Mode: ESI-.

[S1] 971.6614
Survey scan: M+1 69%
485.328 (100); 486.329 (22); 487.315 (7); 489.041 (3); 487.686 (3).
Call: Best ion formula, uncertain: C60H91O10-. A better scan would help confirm this. Retention 69 s. Energy setting: 20.

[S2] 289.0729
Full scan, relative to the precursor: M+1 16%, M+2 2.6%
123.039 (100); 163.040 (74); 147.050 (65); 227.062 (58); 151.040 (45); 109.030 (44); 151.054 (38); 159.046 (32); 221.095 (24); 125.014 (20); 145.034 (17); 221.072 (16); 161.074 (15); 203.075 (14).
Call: Best ion formula, uncertain: C15H13O6-. A better scan would help confirm this. Some main peaks are unassigned, so the spectrum may be mixed. Retention 18 s. Energy setting: 20.

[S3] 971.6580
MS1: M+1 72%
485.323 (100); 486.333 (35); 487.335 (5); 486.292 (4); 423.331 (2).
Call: Best ion formula, uncertain: C60H91O10-. Retention 68 s. Energy setting: 20.

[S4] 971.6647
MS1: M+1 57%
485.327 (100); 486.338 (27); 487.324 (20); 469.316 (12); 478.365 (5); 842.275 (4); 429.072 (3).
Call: Best ion formula, uncertain: C60H91O10-. A better scan would help confirm this. Retention 73 s. Energy setting: 20.

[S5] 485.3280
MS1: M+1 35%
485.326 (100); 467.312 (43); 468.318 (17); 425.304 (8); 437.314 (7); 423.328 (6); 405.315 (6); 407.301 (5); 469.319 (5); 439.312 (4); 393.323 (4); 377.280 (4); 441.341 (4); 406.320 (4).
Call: Composition C30H45O5-; not identified further. Retention 66 s. Energy setting: 20.

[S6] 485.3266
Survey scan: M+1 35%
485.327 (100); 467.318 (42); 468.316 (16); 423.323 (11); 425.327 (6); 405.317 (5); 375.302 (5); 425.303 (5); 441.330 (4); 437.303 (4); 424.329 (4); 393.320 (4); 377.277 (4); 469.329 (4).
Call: Composition C30H45O5-; not identified further. A better scan would help confirm this. Retention 66 s. Energy setting: 20.
Assigned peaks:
- 485.327: C30H45O5- precursor
- 467.318: C30H43O4-
- 437.303: C29H41O3-
- 425.303: C28H41O3-
- 405.317: C29H41O-
- 393.320: C28H41O-

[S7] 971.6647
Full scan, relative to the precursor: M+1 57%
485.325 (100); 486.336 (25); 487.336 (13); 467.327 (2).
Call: Best ion formula, uncertain: C60H91O10-. Retention 73 s. Energy setting: 20.
Assigned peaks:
- 487.336: C37H43-

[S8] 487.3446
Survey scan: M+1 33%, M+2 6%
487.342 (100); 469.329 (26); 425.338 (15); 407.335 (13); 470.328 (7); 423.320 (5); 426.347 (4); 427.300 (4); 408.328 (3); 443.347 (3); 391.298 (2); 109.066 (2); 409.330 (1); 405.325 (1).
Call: Composition C30H47O5-; not identified further. Likely class: Prenol lipids. A better scan would help confirm this. Retention 64 s. Energy setting: 20.
Assigned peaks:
- 487.342: C30H47O5- precursor
- 469.329: C30H45O4-
- 407.335: C29H43O-
- 391.298: C28H39O-
- 109.066: C7H9O-

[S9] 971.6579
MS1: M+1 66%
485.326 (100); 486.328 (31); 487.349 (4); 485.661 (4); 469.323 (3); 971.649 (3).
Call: Best ion formula, uncertain: C60H91O10-. A better scan would help confirm this. Retention 72 s. Energy setting: 20.

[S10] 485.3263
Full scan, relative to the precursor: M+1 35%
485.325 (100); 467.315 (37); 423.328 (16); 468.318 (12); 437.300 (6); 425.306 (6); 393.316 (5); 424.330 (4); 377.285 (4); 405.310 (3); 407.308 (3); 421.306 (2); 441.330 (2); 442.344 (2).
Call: Composition C30H45O5-; not identified further. A better scan would help confirm this. Retention 67 s. Energy setting: 20.
Assigned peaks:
- 485.325: C30H45O5- precursor
- 467.315: C30H43O4-
- 425.306: C28H41O3-
- 423.328: C29H43O2-
- 393.316: C28H41O-
- 377.285: C27H37O-

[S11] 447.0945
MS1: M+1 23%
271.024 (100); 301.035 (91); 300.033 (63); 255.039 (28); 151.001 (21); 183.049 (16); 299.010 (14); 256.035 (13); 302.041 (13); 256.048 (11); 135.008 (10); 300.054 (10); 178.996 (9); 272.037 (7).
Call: Tentatively quercitrin, CC1OC(Oc2c(-c3ccc(O)c(O)c3)oc3cc(O)cc(O)c3c2=O)C(O)C(O)C1O or a related isomer (C21H20O11, [M-H]-). Likely class: Flavonoids. Retention 21 s. Energy setting: 20.
Assigned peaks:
- 301.035: C15H9O7-
- 255.039: C7H11O10-

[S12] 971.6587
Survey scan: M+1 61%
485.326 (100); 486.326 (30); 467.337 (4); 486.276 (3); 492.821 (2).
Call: Best ion formula, uncertain: C60H91O10-. A better scan would help confirm this. Retention 70 s. Energy setting: 20.

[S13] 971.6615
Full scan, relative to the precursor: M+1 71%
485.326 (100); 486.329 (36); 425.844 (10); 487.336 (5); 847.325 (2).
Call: Best ion formula, uncertain: C60H91O10-. A better scan would help confirm this. Retention 70 s. Energy setting: 20.
Assigned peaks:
- 487.336: C37H43-

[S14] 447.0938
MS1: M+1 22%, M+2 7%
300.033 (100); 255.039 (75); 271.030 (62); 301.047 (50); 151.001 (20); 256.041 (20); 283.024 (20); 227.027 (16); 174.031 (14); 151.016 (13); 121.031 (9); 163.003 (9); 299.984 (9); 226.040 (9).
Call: Composition C21H19O11-; not identified further. Some main peaks are unassigned, so the spectrum may be mixed. Retention 23 s. Energy setting: 20.

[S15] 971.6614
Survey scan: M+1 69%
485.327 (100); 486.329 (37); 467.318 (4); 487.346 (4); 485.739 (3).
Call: Best ion formula, uncertain: C60H91O10-. A better scan would help confirm this. Retention 68 s. Energy setting: 20.

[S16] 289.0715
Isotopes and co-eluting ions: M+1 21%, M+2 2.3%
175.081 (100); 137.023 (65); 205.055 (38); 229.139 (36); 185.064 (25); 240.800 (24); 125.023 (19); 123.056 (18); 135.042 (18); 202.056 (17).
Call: Ion C15H13O6-, likely [M-H]- of C15H14O6; structure open. Some main peaks are unassigned, so the spectrum may be mixed. Retention 20 s. Energy setting: 20.

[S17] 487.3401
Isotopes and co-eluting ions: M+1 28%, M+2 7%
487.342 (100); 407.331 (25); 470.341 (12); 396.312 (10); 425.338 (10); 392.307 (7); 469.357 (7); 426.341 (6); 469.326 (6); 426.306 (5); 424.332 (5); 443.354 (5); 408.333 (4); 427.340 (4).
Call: Best ion formula, uncertain: C30H47O5-. Retention 65 s. Energy setting: 20.

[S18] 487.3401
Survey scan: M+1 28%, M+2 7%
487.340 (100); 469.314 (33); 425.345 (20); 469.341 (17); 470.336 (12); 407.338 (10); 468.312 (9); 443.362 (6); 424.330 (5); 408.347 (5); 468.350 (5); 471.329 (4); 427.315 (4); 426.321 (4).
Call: Best ion formula, uncertain: C30H47O5-. Retention 65 s. Energy setting: 20.

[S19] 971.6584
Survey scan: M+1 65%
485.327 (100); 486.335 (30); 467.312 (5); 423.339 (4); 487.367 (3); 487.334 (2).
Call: Best ion formula, uncertain: C60H91O10-. A better scan would help confirm this. Retention 67 s. Energy setting: 20.
Assigned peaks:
- 423.339: C22H47O7-

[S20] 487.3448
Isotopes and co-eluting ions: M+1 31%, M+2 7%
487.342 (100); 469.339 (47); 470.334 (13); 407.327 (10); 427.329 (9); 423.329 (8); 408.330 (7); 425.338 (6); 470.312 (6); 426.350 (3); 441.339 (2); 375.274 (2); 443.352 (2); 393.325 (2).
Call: Composition C30H47O5-; not identified further. Likely class: Prenol lipids. A better scan would help confirm this. Retention 54 s. Energy setting: 20.
Assigned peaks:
- 487.342: C30H47O5- precursor
- 469.339: C30H45O4-
- 443.352: C29H47O3-
- 441.339: C29H45O3-
- 423.329: C29H43O2-
- 375.274: C27H35O-

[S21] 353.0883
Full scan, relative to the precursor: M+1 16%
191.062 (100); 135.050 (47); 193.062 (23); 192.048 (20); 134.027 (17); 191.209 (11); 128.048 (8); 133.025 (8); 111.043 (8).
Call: Composition C16H17O9-; not identified further. Some main peaks are unassigned, so the spectrum may be mixed. Retention 20 s. Energy setting: 20.

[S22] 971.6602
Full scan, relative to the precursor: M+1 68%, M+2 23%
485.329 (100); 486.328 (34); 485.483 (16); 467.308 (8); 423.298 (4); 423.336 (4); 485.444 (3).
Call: Best ion formula, uncertain: C60H91O10-. A better scan would help confirm this. Retention 72 s. Energy setting: 20.
Assigned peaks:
- 485.329: C30H45O5-
- 467.308: C26H43O7-

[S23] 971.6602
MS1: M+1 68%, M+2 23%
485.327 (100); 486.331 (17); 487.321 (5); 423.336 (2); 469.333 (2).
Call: Best ion formula, uncertain: C60H91O10-. A better scan would help confirm this. Retention 72 s. Energy setting: 20.
Assigned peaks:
- 487.321: C33H43O3-

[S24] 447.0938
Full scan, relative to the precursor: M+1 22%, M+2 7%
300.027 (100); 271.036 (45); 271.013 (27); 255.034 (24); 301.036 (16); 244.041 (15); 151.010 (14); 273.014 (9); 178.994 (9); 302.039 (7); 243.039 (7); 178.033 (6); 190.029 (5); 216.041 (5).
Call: Ion C21H19O11-, likely [M-H]- of C21H20O11; structure open. Likely class: Flavonoids. Retention 22 s. Energy setting: 20.
Assigned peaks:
- 301.036: C15H9O7-
- 271.013: C10H7O9-
- 255.034: C7H11O10-
Chance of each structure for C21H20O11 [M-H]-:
- quercetin 3-O-rhamnofuranoside, CC(O)C1OC(Oc2c(-c3ccc(O)c(O)c3)oc3cc(O)cc(O)c3c2=O)C(O)C1O (0.09)
- CC1OC(Oc2c(-c3ccc(O)c(O)c3O)oc3cc(O)ccc3c2=O)C(O)C(O)C1O (0.05)
- other (0.86)

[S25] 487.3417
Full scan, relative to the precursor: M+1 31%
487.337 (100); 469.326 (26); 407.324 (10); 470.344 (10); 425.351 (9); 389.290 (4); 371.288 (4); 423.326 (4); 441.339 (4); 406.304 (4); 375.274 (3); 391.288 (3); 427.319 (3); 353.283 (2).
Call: Neutral losses: CH2O2 to 441.339, C2H4O2 to 427.319, CH2O2 + H2O to 423.326. Formula: undetermined. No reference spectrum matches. Retention 64 s. Energy setting: 20.

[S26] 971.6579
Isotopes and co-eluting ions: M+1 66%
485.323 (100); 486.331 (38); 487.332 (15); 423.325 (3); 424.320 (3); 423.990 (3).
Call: Best ion formula, uncertain: C60H91O10-. A better scan would help confirm this. Retention 71 s. Energy setting: 20.

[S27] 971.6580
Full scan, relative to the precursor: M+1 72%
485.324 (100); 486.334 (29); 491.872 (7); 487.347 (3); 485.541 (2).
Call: Best ion formula, uncertain: C60H91O10-. Retention 68 s. Energy setting: 20.

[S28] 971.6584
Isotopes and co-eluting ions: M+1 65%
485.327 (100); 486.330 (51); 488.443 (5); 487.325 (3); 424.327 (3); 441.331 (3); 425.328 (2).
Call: Best ion formula, uncertain: C60H91O10-. A better scan would help confirm this. Retention 67 s. Energy setting: 20.

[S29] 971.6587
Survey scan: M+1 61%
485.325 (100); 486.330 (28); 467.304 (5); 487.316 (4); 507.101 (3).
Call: Best ion formula, uncertain: C60H91O10-. A better scan would help confirm this. Retention 71 s. Energy setting: 20.
Assigned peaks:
- 467.304: C26H43O7-

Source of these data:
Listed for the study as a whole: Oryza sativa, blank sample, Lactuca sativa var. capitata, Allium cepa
Acquired on: Waters Xevo G2 Q-Tof
Sample metadata: tissue: pericarp; organism: Malus domestica
Data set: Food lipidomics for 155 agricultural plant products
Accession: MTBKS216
